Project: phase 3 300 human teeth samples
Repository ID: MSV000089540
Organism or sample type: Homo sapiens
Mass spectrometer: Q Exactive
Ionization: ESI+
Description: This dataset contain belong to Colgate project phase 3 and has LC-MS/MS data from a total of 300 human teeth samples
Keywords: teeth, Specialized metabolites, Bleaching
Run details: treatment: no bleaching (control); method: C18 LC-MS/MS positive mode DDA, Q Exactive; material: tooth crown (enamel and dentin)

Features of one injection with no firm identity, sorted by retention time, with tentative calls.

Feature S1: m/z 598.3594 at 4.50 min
	89.0599 = 1.000 <C4H9O2+>
	121.0649 = 0.100 <C8H9O+>
	133.0864 = 0.771 <C6H13O3+>
	135.0809 = 0.627 <C9H11O+>
	161.0962 = 0.715 <C11H13O+>
	177.1130 = 0.095 <C8H17O4+>
	205.1228 = 0.216 <C13H17O2+>
	223.1327 = 0.349 <C13H19O3+>
	267.1592 = 0.715 <C15H23O4+>
	311.1860 = 0.354 <C17H27O5+>
Annotation: Tentatively CC(C)(c1ccc(OCCOCCOCCOCCO)cc1)c1ccc(OCCOCCOCCOCCO)cc1 or a related isomer (C31H48O10, [M+NH4]+).
Structure candidates for C31H48O10 [M+NH4]+, most likely first: CC(C)(c1ccc(OCCOCCOCCOCCO)cc1)c1ccc(OCCOCCOCCOCCO)cc1: 37% | CCC(c1ccc(OCCOCCOCCOCCO)cc1)c1ccc(OCCOCCOCCOCCO)cc1: 7% | CC(C)(c1ccc(OCCOCCOCCO)cc1)c1ccc(OCCOCCOCCOCCO)c(CCO)c1: 3% | other: 53%

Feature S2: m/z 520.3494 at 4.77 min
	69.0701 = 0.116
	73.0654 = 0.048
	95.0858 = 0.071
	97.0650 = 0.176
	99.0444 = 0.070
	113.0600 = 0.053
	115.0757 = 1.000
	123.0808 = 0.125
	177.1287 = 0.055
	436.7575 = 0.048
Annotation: Ranked ion formulas (unconfirmed): C26H50NO9+ (score 0.62, explains 74%). If C26H50NO9+: assigned ions: 177.1287 C12H17O+, 115.0757 C6H11O2+, 113.0600 C6H9O2+, 99.0444 C5H7O2+, 97.0650 C6H9O+, 95.0858 C7H11+, 73.0654 C4H9O+, 69.0701 C5H9+. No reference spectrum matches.

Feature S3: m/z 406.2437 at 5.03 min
	97.0650 = 0.963 <C6H9O+>
	99.0443 = 0.438 <C5H7O2+>
	101.0596 = 0.558 <C5H9O2+>
	109.0652 = 0.645 <C7H9O+>
	113.0600 = 0.404 <C6H9O2+>
	123.0807 = 0.681
	169.0862 = 0.879 <C9H13O3+>
	328.0140 = 0.451
	329.0164 = 0.813
	330.0118 = 1.000
Annotation: C19H36NO8+; most likely C19H32O8 as [M+NH4]+. No structure assigned. This scan alone may not settle the call.
